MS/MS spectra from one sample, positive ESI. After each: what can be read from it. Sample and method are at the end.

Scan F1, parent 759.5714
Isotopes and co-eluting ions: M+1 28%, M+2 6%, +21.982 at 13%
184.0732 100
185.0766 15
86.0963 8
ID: [M+H]+ of PC 34:2, C42H80NO8P. What was isolated is the M+1 isotope of that ion. RT 699 s.

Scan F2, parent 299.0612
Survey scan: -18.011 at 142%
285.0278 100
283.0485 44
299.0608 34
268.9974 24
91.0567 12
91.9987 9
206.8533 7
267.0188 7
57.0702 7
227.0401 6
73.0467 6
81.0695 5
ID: Fragments with one fitting formula: 81.0695 C6H9+, 57.0702 C4H9+. RT 757 s.

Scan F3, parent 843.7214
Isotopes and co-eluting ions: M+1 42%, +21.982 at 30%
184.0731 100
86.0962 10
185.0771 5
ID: Probably SM 44:2;O2, C49H97N2O6P, as [M+H]+. What was isolated is the M+2 isotope of that ion. RT 854 s.

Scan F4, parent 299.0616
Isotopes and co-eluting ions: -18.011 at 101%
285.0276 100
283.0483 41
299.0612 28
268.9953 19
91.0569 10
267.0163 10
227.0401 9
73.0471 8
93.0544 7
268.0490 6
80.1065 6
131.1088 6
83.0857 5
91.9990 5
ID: Fragments with one fitting formula: 93.0544 C3H9O3+, 83.0857 C6H11+. RT 836 s.

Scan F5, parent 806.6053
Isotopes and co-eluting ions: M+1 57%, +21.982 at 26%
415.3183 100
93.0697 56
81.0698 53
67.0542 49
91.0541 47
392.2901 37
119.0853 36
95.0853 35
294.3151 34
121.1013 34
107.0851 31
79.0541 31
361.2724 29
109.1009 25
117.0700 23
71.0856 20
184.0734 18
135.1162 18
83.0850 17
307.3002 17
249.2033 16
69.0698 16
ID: Best ion formula, uncertain: C47H85NO7P+. Class: Glycerophospholipids. RT 810 s.

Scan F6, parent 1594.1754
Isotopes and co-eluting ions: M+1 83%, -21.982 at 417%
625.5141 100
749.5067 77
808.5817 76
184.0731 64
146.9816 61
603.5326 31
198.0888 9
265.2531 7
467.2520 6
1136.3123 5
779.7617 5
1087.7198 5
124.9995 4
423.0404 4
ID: Best ion formula, uncertain: C88H168N2NaO16P2+. This ion alone may not settle the call. Much of the strong signal is not assigned to this ion. RT 734 s.

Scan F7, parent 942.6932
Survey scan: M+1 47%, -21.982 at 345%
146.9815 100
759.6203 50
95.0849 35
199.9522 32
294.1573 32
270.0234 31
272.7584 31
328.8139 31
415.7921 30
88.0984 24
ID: Ion formula C54H98NNaO8P+; adduct and structure open. This ion alone may not settle the call. RT 892 s.

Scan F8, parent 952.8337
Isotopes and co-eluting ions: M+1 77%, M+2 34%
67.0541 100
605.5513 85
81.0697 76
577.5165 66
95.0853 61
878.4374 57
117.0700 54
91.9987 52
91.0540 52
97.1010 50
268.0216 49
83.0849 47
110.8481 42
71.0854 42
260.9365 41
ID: Fragments: 577.5165 C37H69O4+, 117.0700 C9H9+, 95.0853 C7H11+, 91.0540 C7H7+, 81.0697 C6H9+, 67.0541 C5H7+. Best ion formula, uncertain: C61H110NO6+. RT 879 s.

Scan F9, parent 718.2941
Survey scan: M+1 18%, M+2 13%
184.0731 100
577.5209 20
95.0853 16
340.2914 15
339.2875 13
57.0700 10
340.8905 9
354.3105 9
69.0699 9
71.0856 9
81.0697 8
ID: Fragments with one fitting formula: 95.0853 C7H11+, 69.0699 C5H9+, 57.0700 C4H9+. RT 765 s.

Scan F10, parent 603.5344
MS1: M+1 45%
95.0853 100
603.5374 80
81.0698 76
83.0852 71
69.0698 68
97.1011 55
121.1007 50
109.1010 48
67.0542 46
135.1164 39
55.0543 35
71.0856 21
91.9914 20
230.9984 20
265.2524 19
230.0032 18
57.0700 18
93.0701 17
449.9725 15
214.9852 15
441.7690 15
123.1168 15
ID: Fragments with one fitting formula: 95.0853 C7H11+, 83.0852 C6H11+, 81.0698 C6H9+. Candidate ion formulas, none certain: C39H71O4+ 0.86. The first would be C39H70O4 as [M+H]+. RT 830 s.

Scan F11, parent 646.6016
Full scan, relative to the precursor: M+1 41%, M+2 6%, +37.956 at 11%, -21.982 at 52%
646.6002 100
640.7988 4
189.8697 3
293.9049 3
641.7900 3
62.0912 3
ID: Reads as inorganic or metal-containing ion. RT 854 s.

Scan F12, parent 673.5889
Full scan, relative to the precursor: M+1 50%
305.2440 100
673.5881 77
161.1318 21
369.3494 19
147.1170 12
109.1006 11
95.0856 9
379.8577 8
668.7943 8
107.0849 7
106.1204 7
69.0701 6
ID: C45H78NaO2+; most likely C45H78O2 as [M+Na]+. No structure assigned. Class: Steroids and steroid derivatives. RT 792 s.

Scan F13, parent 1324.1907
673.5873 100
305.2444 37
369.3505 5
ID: Best ion formula, uncertain: C90H156NaO4+. This ion alone may not settle the call. Much of the strong signal is not assigned to this ion. RT 795 s.

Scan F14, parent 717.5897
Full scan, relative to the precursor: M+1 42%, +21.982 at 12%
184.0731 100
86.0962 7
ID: Tentatively the lipid SM 35:1;O2 (C40H82N2O6P, [M]+). RT 692 s.

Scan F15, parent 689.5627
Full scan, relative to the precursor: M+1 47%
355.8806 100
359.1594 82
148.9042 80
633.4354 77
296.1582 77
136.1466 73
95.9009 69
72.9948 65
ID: Ion formula C45H78KO2+; adduct and structure open. This ion alone may not settle the call. Much of the strong signal is not assigned to this ion. RT 776 s.

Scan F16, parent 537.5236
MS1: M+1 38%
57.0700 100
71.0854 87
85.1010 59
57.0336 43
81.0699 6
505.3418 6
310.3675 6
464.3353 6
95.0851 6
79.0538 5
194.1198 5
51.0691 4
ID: Best ion formula, uncertain: C35H69O3+. RT 855 s.

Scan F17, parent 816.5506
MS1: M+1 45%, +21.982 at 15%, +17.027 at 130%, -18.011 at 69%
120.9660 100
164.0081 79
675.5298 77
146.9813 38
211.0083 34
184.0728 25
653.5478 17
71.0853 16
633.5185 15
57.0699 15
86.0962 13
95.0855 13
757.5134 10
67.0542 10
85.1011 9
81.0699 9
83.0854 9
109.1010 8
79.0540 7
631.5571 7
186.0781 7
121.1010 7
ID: Mass differences fit C2H8NO4P to 675.5298. Main product ions: 164.0081 C2H8NNaO4P+, 146.9813 C2H5NaO4P+, 71.0853 C5H11+. Best ion formula, uncertain: C45H80NNaO8P+. RT 743 s.

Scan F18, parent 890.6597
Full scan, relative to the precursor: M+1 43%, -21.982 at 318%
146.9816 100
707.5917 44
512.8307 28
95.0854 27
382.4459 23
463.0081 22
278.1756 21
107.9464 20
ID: Probably PC 42:3, C50H94NO8P, as [M+Na]+. This ion alone may not settle the call. RT 846 s.

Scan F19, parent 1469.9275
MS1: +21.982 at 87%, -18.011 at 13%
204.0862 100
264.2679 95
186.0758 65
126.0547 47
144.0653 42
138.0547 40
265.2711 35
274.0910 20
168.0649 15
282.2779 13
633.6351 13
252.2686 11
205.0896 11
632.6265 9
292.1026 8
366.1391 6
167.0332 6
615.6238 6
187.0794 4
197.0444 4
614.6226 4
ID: [M+H]+ of C73H133N3O26; a weak lead is GM2 d18:1/24:0, CCCCCCCCCCCCCC=CC(O)C(COC1OC(CO)C(OC2OC(CO)C(OC3OC(CO)C(O)C(O)C3NC(C)=O)C(OC3(C(=O)O)CC(O)C(NC(C)=O)C(C(O)C(O)CO)O3)C2O)C(O)C1O)NC(=O)CCCCCCCCCCCCCCCCCCCCCCC or something close to it. Class: Sphingolipids. What was isolated is the M+1 isotope of that ion. RT 710 s.

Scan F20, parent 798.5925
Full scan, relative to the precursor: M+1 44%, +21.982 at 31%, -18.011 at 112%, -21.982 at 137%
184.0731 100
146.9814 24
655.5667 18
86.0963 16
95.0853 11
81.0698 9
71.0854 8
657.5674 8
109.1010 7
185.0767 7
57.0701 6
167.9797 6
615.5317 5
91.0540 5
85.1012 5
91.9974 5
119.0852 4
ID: Fragments with one fitting formula: 95.0853 C7H11+, 86.0963 C5H12N+, 81.0698 C6H9+. RT 773 s.

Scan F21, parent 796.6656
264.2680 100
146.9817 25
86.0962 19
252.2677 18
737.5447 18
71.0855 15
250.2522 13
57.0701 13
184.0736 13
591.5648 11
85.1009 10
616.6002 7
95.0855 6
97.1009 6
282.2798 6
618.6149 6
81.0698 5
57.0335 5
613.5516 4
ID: Probably HexCer 41:2;O2, C47H89NO8, as [M+H]+. The spectrum may be mixed. RT 804 s.

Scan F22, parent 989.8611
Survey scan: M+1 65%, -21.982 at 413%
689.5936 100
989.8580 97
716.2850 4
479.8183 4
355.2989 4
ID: Best ion formula, uncertain: C57H118N2O8P+. RT 851 s.

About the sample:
Sample origin: Homo sapiens
Instrument: Thermo Q Exactive Orbitrap
Preparation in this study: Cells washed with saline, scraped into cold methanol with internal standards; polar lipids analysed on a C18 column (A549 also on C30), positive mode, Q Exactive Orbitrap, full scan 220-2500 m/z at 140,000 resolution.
Material: lung cancer cells
Genotype: wild type
Strain: A549
Method: reversed phase C18, positive mode
Time: 24 hours
Treatment: 13C3 serine tracer
Data set: Compare lipid homeostasis in two distinct non-small cell lung cancer cell lines
Repository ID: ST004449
